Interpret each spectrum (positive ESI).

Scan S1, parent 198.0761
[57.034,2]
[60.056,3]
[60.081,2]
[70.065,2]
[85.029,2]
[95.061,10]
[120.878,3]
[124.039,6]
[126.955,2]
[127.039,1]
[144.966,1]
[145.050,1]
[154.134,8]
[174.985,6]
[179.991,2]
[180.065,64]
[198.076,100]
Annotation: Best ion formula, uncertain: C9H12NO4+. Elutes at 54 s.
Annotated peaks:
- 198.076: C9H12NO4+ precursor
- 180.065: C9H10NO3+ loss of H2O
- 124.039: C6H6NO2+ loss of C3H6O2

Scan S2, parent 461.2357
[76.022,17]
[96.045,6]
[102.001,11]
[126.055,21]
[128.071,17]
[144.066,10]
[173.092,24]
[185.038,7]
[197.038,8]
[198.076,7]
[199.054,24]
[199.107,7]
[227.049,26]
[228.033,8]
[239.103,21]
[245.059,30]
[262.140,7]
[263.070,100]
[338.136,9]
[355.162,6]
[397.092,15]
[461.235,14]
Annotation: Likely formula C18H32N6O8 ([M+H]+, ion C18H33N6O8+). Likely class: Carboxylic acids and derivatives. This scan alone may not settle the call. Elutes at 57 s.
Possible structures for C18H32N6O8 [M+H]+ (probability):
- 0.17 CC(N)C(=O)NC(CCC(=O)NC(CCCC(N)C(=O)O)C(=O)NC(C)C(=O)O)C(N)=O (in silico)
- 0.83 not listed
Annotated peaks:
- 461.235: C18H33N6O8+ precursor
- 355.162: C15H23N4O6+
- 338.136: C15H20N3O6+
- 262.140: C10H20N3O5+
- 199.107: C9H15N2O3+
- 198.076: C9H12NO4+
- 173.092: C7H13N2O3+
- 144.066: C6H10NO3+
- 128.071: C6H10NO2+
- 126.055: C6H8NO2+
- 96.045: C5H6NO+

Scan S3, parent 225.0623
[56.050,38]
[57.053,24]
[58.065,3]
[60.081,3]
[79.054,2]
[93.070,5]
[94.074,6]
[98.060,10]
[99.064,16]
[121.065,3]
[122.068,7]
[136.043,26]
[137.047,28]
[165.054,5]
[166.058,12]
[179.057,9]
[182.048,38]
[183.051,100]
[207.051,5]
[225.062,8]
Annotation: Ion formula C7H14NO5S+; adduct and structure open. What was isolated is the M+1 isotope of that ion. Elutes at 88 s.

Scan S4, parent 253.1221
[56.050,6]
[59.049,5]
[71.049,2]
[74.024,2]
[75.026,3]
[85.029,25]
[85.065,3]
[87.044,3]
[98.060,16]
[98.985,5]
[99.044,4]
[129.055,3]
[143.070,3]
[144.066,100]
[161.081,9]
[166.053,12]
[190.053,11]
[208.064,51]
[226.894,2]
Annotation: Formula candidates: C9H21N2O4S+ 0.37. Mass differences fit C2H7N to 208.064. Fragments with one fitting formula: 59.049 C3H7O+, 56.050 C3H6N+. Elutes at 97 s.

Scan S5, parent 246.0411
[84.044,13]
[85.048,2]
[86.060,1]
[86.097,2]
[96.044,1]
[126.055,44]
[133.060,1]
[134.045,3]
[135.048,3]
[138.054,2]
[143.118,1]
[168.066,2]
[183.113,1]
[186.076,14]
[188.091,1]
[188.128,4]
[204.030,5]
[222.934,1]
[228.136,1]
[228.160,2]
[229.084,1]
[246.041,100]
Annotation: [M+Na]+ of C7H13NO5S; best candidate, uncertain: N-acetyl-methionine sulfone, CC(=O)NC(CCS(C)(=O)=O)C(=O)O. Likely class: Carboxylic acids and derivatives. Another ion of the same compound would help confirm this. Elutes at 103 s.
Annotated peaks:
- 246.041: C7H13NNaO5S+ precursor
- 204.030: C5H11NNaO4S+ loss of C2H2O
- 138.054: C7H8NO2+
- 135.048: C5H11O2S+
- 134.045: C4H8NO4+
- 126.055: C6H8NO2+
- 84.044: C4H6NO+

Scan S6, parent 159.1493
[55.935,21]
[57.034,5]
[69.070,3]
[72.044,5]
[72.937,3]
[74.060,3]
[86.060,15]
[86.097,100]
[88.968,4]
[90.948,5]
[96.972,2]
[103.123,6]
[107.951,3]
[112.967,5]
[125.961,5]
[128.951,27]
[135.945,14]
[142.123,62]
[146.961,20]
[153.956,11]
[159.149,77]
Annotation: [M+H]+ of C8H18N2O, probably C3:0 Cadaverine, CCC(=O)NCCCCCN. Elutes at 123 s.
Possible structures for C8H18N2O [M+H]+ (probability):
- 0.83 C3:0 Cadaverine, CCC(=O)NCCCCCN
- 0.17 not listed
Annotated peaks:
- 159.149: C8H19N2O+ precursor
- 142.123: C8H16NO+ loss of NH3
- 103.123: C5H15N2+ (piece *NCCCCCN)
- 86.097: C5H12N+ (piece *CCCCCN)
- 86.060: C4H8NO+ (piece *CNC(=O)CC)
- 72.044: C3H6NO+ loss of C5H13N
- 57.034: C3H5O+

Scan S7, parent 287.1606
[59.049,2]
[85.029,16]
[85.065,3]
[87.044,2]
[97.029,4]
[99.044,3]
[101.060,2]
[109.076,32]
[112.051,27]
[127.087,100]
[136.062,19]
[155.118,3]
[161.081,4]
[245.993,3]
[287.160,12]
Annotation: Best ion formula, uncertain: C13H23N2O5+. Another ion of the same compound would help confirm this. Elutes at 132 s.
Annotated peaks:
- 287.160: C13H23N2O5+ precursor
- 161.081: C7H13O4+
- 127.087: C6H11N2O+
- 109.076: C6H9N2+
- 97.029: C5H5O2+
- 85.029: C4H5O2+

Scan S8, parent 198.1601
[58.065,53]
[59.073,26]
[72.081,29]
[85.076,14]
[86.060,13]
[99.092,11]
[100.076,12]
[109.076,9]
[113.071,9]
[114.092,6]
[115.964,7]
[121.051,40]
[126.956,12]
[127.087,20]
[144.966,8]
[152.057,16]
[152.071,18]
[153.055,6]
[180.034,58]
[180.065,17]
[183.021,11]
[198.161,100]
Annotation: Best ion formula, uncertain: C10H20N3O+. Another ion of the same compound would help confirm this. Elutes at 137 s.
Annotated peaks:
- 198.161: C10H20N3O+ precursor
- 127.087: C6H11N2O+ loss of C4H9N
- 114.092: C6H12NO+ loss of C4H8N2
- 113.071: C5H9N2O+ loss of C5H11N
- 109.076: C6H9N2+ loss of C4H11NO
- 100.076: C5H10NO+ loss of C5H10N2
- 99.092: C5H11N2+ loss of C5H9NO
- 86.060: C4H8NO+
- 85.076: C4H9N2+
- 72.081: C4H10N+
- 58.065: C3H8N+

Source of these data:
Organism listed for the study: Cyanobacteria
Mass spectrometer: Q Exactive
Study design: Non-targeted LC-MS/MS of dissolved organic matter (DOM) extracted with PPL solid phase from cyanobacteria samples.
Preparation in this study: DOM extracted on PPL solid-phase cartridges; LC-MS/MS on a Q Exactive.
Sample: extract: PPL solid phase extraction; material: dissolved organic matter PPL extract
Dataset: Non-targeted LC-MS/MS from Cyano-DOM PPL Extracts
